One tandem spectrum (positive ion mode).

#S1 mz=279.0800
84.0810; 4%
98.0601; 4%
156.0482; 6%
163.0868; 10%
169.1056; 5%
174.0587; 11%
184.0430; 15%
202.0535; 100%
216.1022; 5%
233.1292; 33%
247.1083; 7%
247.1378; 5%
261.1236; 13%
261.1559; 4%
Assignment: Best ion formula, uncertain: C13H15N2O3S+. It comes off at 2.6 min.
Fragment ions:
- m/z 156.0482 C7H10NOS+
- m/z 163.0868 C9H11N2O+
- m/z 174.0587 C7H12NO2S+
- m/z 184.0430 C8H10NO2S+
- m/z 202.0535 C8H12NO3S+
- m/z 216.1022 C13H14NO2+
- m/z 247.1083 C13H15N2O3+

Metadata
Source given for the study: environmental samples
Mass spectrometer: Q Exactive
Preparation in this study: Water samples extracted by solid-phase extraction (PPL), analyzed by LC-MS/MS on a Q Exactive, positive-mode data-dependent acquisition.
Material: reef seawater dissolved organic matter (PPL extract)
Setting: coral reef, Moorea
Extract: solid-phase extraction (PPL)
Title: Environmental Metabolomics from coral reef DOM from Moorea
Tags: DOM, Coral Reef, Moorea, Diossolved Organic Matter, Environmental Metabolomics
